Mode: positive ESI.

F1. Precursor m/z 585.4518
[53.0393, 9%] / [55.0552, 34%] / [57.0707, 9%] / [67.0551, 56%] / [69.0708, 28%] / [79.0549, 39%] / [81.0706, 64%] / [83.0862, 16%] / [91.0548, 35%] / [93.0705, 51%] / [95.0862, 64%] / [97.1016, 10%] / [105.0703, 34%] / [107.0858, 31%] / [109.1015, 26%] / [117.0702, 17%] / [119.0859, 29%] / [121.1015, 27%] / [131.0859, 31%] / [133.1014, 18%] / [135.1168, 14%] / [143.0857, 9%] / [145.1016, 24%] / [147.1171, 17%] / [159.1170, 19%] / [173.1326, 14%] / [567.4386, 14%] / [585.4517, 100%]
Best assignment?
Best ion formula, uncertain: C37H61O5+. CE 27.5.
Fragment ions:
- 585.4517 C37H61O5+ (precursor)
- 173.1326 C13H17+
- 159.1170 C12H15+
- 147.1171 C11H15+
- 145.1016 C11H13+
- 143.0857 C11H11+
- 135.1168 C10H15+
- 133.1014 C10H13+
- 131.0859 C10H11+
- 121.1015 C9H13+
- 119.0859 C9H11+
- 117.0702 C9H9+
- 109.1015 C8H13+
- 107.0858 C8H11+
- 105.0703 C8H9+
- 97.1016 C7H13+
- 95.0862 C7H11+
- 93.0705 C7H9+
- 91.0548 C7H7+
- 83.0862 C6H11+
- 81.0706 C6H9+
- 79.0549 C6H7+
- 69.0708 C5H9+
- 67.0551 C5H7+
- 57.0707 C4H9+
- 55.0552 C4H7+
- 53.0393 C4H5+

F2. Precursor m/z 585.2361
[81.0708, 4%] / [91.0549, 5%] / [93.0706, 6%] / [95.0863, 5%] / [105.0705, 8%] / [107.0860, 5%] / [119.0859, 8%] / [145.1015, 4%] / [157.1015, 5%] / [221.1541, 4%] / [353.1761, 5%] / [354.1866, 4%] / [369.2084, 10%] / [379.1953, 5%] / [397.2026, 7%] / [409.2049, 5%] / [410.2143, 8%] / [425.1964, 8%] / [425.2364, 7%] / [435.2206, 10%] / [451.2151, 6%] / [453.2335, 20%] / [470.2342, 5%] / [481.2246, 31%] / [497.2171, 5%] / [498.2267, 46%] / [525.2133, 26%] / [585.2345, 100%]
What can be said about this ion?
Neutral losses: C6H8O6 to 409.2049. Small ions: 157.1015 C12H13+, 145.1015 C11H13+, 119.0859 C9H11+, 107.0860 C8H11+, 105.0705 C8H9+, 93.0706 C7H9+. Formula: undetermined. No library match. CE 27.5.

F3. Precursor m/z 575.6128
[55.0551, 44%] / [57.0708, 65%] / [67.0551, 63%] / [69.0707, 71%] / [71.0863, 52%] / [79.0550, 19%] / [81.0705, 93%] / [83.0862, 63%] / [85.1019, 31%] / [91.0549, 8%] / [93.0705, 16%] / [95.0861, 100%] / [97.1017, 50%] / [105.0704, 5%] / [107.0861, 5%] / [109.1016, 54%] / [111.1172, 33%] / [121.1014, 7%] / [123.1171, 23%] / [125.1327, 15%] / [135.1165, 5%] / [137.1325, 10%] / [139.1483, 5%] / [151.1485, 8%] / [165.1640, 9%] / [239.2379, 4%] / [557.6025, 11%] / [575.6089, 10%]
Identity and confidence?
Best ion formula, uncertain: C40H79O+. Confidence 0.81. CE 27.5.
Fragment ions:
- 575.6089 C40H79O+ (precursor)
- 557.6025 C40H77+ (loss of H2O)
- 239.2379 C16H31O+
- 165.1640 C12H21+
- 151.1485 C11H19+
- 139.1483 C10H19+
- 137.1325 C10H17+
- 135.1165 C10H15+
- 125.1327 C9H17+
- 123.1171 C9H15+
- 121.1014 C9H13+
- 111.1172 C8H15+
- 109.1016 C8H13+
- 107.0861 C8H11+
- 97.1017 C7H13+
- 95.0861 C7H11+
- 93.0705 C7H9+
- 85.1019 C6H13+
- 83.0862 C6H11+
- 81.0705 C6H9+
- 79.0550 C6H7+
- 71.0863 C5H11+
- 69.0707 C5H9+
- 67.0551 C5H7+
- 57.0708 C4H9+
- 55.0551 C4H7+

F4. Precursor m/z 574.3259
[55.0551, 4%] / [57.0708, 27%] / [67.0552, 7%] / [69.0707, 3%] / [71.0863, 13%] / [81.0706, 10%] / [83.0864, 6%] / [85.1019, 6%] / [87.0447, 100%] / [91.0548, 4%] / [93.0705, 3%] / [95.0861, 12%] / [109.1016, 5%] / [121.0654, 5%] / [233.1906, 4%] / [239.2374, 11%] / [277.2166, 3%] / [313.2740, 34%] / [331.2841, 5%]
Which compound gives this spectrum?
Best ion formula, uncertain: C25H52NO11S+. This spectrum alone may not be enough to confirm it. Confidence 0.74. CE 27.5.
Fragment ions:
- 331.2841 C19H39O4+
- 313.2740 C19H37O3+
- 239.2374 C16H31O+
- 121.0654 C8H9O+
- 109.1016 C8H13+
- 95.0861 C7H11+
- 91.0548 C7H7+
- 87.0447 C4H7O2+
- 85.1019 C6H13+
- 83.0864 C6H11+
- 81.0706 C6H9+
- 71.0863 C5H11+
- 67.0552 C5H7+
- 57.0708 C4H9+
- 55.0551 C4H7+

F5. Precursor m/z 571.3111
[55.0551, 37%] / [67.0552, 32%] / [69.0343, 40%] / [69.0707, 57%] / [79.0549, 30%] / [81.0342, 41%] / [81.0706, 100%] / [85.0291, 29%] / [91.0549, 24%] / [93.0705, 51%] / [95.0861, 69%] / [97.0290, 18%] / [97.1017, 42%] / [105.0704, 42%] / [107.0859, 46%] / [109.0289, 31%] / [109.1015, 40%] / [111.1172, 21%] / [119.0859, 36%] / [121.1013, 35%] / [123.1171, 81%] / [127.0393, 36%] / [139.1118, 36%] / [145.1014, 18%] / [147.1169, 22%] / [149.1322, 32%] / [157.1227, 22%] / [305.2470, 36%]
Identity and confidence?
Small ions: 157.1227 C9H17O2+, 149.1322 C11H17+, 147.1169 C11H15+, 145.1014 C11H13+, 139.1118 C9H15O+, 127.0393 C6H7O3+, 123.1171 C9H15+, 121.1013 C9H13+, 119.0859 C9H11+, 111.1172 C8H15+, 109.1015 C8H13+, 109.0289 C6H5O2+, 107.0859 C8H11+, 105.0704 C8H9+, 97.1017 C7H13+, 97.0290 C5H5O2+, 95.0861 C7H11+, 93.0705 C7H9+, 91.0549 C7H7+, 79.0549 C6H7+. Commonly read as 91.0549 (benzyl or tropylium), though other structures fit. Formula: undetermined. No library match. CE 27.5.

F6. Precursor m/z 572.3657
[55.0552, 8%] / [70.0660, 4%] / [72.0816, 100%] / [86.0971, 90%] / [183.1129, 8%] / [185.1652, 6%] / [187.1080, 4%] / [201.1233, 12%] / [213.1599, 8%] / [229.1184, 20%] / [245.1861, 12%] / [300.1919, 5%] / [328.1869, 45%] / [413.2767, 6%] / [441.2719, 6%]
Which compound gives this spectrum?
[M+H]+ of C27H49N5O8; a weak lead is CCC(C)C(N)C(=O)NC(C(=O)NC(CC(=O)O)C(=O)NC(C(=O)NC(C(=O)O)C(C)CC)C(C)CC)C(C)C or something close to it. Likely class: Carboxylic acids and derivatives. Confidence 0.50. CE 27.5.
Fragment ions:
- 441.2719 C21H37N4O6+ (loss of C6H13NO2)
- 413.2767 C20H37N4O5+ (loss of C7H13NO3)
- 328.1869 C15H26N3O5+
- 300.1919 C14H26N3O4+
- 245.1861 C12H25N2O3+
- 229.1184 C10H17N2O4+
- 213.1599 C11H21N2O2+
- 201.1233 C9H17N2O3+
- 185.1652 C10H21N2O+
- 183.1129 C9H15N2O2+
- 86.0971 C5H12N+
- 72.0816 C4H10N+
- 70.0660 C4H8N+
- 55.0552 C4H7+

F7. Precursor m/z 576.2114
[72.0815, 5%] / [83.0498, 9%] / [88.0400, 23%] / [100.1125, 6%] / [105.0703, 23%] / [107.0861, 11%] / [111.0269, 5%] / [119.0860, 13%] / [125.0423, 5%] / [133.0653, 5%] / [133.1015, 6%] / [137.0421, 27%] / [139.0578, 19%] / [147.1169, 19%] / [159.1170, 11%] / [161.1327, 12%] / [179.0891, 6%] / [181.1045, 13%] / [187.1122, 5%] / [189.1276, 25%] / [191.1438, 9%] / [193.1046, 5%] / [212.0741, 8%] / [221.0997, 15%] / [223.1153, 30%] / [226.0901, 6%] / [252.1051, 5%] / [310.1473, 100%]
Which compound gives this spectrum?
Small ions: 161.1327 C12H17+, 159.1170 C12H15+, 147.1169 C11H15+, 133.1015 C10H13+, 119.0860 C9H11+, 107.0861 C8H11+, 105.0703 C8H9+, 100.1125 C6H14N+, 88.0400 C3H6NO2+, 83.0498 C5H7O+. Candidate ion formulas, none certain: C25H38NO12S+ (score 0.18, explains 100%). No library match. CE 27.5.

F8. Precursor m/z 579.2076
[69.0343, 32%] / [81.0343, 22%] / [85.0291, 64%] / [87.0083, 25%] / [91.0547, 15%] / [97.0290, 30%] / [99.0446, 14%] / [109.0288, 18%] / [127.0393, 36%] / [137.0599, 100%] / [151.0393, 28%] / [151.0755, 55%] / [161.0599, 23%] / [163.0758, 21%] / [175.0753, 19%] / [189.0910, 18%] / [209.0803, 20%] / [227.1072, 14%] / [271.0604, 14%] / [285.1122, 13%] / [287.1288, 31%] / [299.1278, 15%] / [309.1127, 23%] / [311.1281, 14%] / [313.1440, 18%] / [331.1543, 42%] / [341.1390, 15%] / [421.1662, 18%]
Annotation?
Small ions: 127.0393 C6H7O3+, 109.0288 C6H5O2+, 99.0446 C5H7O2+, 97.0290 C5H5O2+, 91.0547 C7H7+, 87.0083 C3H3O3+. Formula: undetermined. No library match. CE 27.5.

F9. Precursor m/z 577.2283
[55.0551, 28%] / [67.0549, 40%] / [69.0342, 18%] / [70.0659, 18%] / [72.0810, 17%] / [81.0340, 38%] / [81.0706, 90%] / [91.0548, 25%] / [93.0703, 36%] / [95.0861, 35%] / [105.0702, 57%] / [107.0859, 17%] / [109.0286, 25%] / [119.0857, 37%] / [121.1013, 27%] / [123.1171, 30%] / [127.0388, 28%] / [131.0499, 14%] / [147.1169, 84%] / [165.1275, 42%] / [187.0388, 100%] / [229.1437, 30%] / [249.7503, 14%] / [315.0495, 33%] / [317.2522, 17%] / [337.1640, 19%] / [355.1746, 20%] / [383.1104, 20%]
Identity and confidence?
Small ions: 165.1275 C11H17O+, 147.1169 C11H15+, 127.0388 C6H7O3+, 123.1171 C9H15+, 121.1013 C9H13+, 119.0857 C9H11+, 109.0286 C6H5O2+, 107.0859 C8H11+, 105.0702 C8H9+, 95.0861 C7H11+, 93.0703 C7H9+, 91.0548 C7H7+, 81.0340 C5H5O+, 72.0810 C4H10N+. Commonly read as 91.0548 (benzyl or tropylium), though other structures fit. Formula: undetermined. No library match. CE 27.5.

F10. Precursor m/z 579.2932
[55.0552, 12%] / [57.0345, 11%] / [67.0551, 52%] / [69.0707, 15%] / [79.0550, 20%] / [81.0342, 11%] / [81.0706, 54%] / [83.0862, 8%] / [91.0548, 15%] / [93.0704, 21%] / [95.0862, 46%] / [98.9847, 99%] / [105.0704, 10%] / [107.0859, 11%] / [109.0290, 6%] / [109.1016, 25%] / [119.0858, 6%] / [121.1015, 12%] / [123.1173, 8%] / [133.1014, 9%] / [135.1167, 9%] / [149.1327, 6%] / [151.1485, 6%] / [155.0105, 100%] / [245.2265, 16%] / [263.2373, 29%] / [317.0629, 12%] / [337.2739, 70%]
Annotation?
Best ion formula, uncertain: C27H48O11P+. Likely class: Glycerophospholipids. Confidence 0.81. CE 27.5.
Fragment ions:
- 337.2739 C21H37O3+
- 317.0629 C9H18O10P+
- 263.2373 C18H31O+
- 245.2265 C18H29+
- 155.0105 C3H8O5P+
- 151.1485 C11H19+
- 149.1327 C11H17+
- 135.1167 C10H15+
- 133.1014 C10H13+
- 123.1173 C9H15+
- 121.1015 C9H13+
- 119.0858 C9H11+
- 109.1016 C8H13+
- 109.0290 C6H5O2+
- 107.0859 C8H11+
- 105.0704 C8H9+
- 98.9847 H4O4P+
- 95.0862 C7H11+
- 93.0704 C7H9+
- 91.0548 C7H7+
- 83.0862 C6H11+
- 81.0706 C6H9+
- 81.0342 C5H5O+
- 79.0550 C6H7+
- 69.0707 C5H9+
- 67.0551 C5H7+
- 57.0345 C3H5O+
- 55.0552 C4H7+

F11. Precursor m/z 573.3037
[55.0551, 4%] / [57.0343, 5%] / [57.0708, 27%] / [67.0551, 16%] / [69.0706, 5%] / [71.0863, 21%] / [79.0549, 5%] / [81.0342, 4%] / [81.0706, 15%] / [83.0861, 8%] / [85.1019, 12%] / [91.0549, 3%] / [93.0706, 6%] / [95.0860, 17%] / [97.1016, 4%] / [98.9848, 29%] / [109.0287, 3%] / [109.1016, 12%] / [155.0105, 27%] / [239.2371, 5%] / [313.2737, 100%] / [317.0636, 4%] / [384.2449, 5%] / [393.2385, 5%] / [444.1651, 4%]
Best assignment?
Likely the lipid LPI 16:0 (C25H49O12P, [M+H]+). Confidence 0.78. CE 27.5.
Fragment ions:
- 317.0636 C9H18O10P+
- 313.2737 C19H37O3+
- 239.2371 C16H31O+
- 155.0105 C3H8O5P+
- 109.1016 C8H13+
- 98.9848 H4O4P+
- 95.0860 C7H11+
- 93.0706 C7H9+
- 85.1019 C6H13+
- 83.0861 C6H11+
- 81.0706 C6H9+
- 81.0342 C5H5O+
- 79.0549 C6H7+
- 71.0863 C5H11+
- 69.0706 C5H9+
- 67.0551 C5H7+
- 57.0708 C4H9+
- 57.0343 C3H5O+
- 55.0551 C4H7+

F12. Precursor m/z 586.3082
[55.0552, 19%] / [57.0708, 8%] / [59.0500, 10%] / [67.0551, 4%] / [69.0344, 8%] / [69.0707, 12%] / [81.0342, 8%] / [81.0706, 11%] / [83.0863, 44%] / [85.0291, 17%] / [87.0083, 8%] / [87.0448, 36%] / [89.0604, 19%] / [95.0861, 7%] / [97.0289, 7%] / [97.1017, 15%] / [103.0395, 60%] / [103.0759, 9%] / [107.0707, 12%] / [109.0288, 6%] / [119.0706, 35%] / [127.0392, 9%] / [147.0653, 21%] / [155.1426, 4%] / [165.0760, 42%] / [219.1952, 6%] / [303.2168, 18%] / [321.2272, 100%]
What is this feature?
Small ions: 165.0760 C6H13O5+, 147.0653 C6H11O4+, 127.0392 C6H7O3+, 119.0706 C5H11O3+, 109.0288 C6H5O2+, 107.0707 C4H11O3+, 103.0759 C5H11O2+, 103.0395 C4H7O3+, 97.1017 C7H13+, 97.0289 C5H5O2+, 95.0861 C7H11+, 89.0604 C4H9O2+, 87.0083 C3H3O3+. Commonly read as 89.0604 (polyethylene glycol unit), though other structures fit. Formula: undetermined. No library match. CE 27.5.

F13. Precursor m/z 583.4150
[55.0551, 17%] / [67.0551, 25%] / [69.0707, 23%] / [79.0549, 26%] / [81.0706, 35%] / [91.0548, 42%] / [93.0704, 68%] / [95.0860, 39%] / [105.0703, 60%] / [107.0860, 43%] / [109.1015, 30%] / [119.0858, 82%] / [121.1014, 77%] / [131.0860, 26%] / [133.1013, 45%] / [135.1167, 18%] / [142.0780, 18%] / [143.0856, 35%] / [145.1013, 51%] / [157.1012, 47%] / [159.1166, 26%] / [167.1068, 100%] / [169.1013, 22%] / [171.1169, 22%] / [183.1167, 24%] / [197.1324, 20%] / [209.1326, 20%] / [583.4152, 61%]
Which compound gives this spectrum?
C40H55O3+; most likely C40H54O3 as [M+H]+. No structure assigned. Likely class: Prenol lipids. Confidence 0.78. CE 27.5.
Fragment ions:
- 583.4152 C40H55O3+ (precursor)
- 209.1326 C16H17+
- 197.1324 C15H17+
- 183.1167 C14H15+
- 171.1169 C13H15+
- 169.1013 C13H13+
- 167.1068 C10H15O2+
- 159.1166 C12H15+
- 157.1012 C12H13+
- 145.1013 C11H13+
- 143.0856 C11H11+
- 142.0780 C11H10+•
- 135.1167 C10H15+
- 133.1013 C10H13+
- 131.0860 C10H11+
- 121.1014 C9H13+
- 119.0858 C9H11+
- 109.1015 C8H13+
- 107.0860 C8H11+
- 105.0703 C8H9+
- 95.0860 C7H11+
- 93.0704 C7H9+
- 91.0548 C7H7+
- 81.0706 C6H9+
- 79.0549 C6H7+
- 69.0707 C5H9+
- 67.0551 C5H7+
- 55.0551 C4H7+

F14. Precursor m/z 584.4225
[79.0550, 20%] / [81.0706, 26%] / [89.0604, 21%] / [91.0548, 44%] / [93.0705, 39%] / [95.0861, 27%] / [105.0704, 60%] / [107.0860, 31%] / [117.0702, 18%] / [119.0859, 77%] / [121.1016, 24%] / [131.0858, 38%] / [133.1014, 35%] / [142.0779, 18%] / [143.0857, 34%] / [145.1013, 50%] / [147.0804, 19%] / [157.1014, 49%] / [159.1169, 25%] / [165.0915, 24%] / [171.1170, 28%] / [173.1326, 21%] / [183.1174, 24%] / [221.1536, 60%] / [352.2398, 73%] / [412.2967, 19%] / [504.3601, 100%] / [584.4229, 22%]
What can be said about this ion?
Small ions: 173.1326 C13H17+, 171.1170 C13H15+, 165.0915 C10H13O2+, 159.1169 C12H15+, 157.1014 C12H13+, 145.1013 C11H13+, 143.0857 C11H11+, 133.1014 C10H13+, 131.0858 C10H11+, 121.1016 C9H13+, 119.0859 C9H11+, 117.0702 C9H9+, 107.0860 C8H11+, 105.0704 C8H9+, 95.0861 C7H11+, 93.0705 C7H9+, 91.0548 C7H7+, 81.0706 C6H9+. Commonly read as 91.0548 (benzyl or tropylium), though other structures fit. Candidate ion formulas, none certain: C36H59NO3P+ (score 0.09, explains 100%). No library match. CE 27.5.

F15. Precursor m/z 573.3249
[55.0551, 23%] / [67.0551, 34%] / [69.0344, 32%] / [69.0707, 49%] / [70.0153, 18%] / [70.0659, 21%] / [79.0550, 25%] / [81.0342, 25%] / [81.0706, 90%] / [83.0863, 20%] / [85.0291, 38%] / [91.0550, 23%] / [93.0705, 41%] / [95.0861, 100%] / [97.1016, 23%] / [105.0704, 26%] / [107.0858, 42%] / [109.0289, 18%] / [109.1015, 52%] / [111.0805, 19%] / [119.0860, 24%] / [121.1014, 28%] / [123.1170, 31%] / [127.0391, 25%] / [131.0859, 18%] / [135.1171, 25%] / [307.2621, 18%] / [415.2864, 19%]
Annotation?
Small ions: 135.1171 C10H15+, 131.0859 C10H11+, 127.0391 C6H7O3+, 123.1170 C9H15+, 121.1014 C9H13+, 119.0860 C9H11+, 111.0805 C7H11O+, 109.1015 C8H13+, 109.0289 C6H5O2+, 107.0858 C8H11+, 105.0704 C8H9+, 97.1016 C7H13+, 95.0861 C7H11+, 93.0705 C7H9+, 85.0291 C4H5O2+. Formula: undetermined. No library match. CE 27.5.

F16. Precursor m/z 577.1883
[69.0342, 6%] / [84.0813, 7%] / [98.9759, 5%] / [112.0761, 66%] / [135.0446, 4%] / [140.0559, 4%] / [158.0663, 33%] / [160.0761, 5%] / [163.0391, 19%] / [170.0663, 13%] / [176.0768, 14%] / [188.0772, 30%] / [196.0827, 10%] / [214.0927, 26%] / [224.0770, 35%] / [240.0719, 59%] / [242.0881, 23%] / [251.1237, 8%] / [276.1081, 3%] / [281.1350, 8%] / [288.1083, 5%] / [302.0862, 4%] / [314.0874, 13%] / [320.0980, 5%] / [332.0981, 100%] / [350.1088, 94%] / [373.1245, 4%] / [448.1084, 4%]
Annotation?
Small ions: 112.0761 C6H10NO+, 84.0813 C5H10N+. Formula: undetermined. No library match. CE 27.5.

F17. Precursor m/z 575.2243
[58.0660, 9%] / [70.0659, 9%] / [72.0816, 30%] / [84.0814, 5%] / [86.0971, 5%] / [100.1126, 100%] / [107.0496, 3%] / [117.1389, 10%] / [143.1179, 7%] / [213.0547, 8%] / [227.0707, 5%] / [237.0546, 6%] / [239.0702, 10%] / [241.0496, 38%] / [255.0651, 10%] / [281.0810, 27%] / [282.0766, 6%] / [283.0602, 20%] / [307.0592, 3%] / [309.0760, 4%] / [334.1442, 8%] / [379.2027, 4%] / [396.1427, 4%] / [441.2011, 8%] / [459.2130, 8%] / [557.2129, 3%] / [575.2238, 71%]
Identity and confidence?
Small ions: 143.1179 C7H15N2O+, 117.1389 C6H17N2+, 100.1126 C6H14N+. Candidate ion formulas, none certain: C28H35N2O11+ (score 0.47, explains 84%). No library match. CE 27.5.

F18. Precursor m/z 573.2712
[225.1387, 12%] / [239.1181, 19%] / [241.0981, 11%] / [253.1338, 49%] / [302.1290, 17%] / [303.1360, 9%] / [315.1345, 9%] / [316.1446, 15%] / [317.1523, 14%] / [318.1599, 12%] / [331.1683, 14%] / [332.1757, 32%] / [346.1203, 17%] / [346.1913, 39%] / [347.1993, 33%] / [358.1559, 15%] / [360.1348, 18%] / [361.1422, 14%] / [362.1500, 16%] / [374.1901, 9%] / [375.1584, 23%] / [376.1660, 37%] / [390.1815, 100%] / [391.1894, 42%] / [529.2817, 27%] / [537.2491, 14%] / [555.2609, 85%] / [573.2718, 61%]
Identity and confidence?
Neutral losses: H2O to 555.2609, CO2 to 529.2817. Candidate ion formulas, none certain: C32H37N4O6+ (score 0.38, explains 100%). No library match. CE 27.5.

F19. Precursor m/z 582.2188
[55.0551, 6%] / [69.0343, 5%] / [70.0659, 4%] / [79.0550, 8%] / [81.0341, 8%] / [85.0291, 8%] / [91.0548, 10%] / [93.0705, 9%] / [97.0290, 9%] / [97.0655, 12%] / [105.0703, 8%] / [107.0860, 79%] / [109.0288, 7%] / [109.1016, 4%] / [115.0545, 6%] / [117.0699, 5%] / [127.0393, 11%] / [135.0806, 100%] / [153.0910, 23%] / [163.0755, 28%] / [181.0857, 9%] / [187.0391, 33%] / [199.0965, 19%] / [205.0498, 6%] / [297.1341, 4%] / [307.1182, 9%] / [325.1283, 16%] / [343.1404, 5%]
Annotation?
Best ion formula, uncertain: C27H36NO13+. Confidence 0.59. CE 27.5.
Fragment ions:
- 343.1404 C16H23O8+
- 325.1283 C16H21O7+
- 307.1182 C16H19O6+
- 297.1341 C15H21O6+
- 205.0498 C11H9O4+
- 199.0965 C10H15O4+
- 187.0391 C11H7O3+
- 181.0857 C10H13O3+
- 163.0755 C10H11O2+
- 153.0910 C9H13O2+
- 135.0806 C9H11O+
- 127.0393 C6H7O3+
- 117.0699 C9H9+
- 115.0545 C9H7+
- 109.1016 C8H13+
- 109.0288 C6H5O2+
- 107.0860 C8H11+
- 105.0703 C8H9+
- 97.0655 C6H9O+
- 97.0290 C5H5O2+
- 93.0705 C7H9+
- 91.0548 C7H7+
- 85.0291 C4H5O2+
- 81.0341 C5H5O+
- 79.0550 C6H7+
- 69.0343 C4H5O+
- 55.0551 C4H7+

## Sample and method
Organism listed for the study: Ficus carica
Mass spectrometer: Q Exactive
Study: Reference metabolome of Ficus carica, several tissues, redundant spectra removed
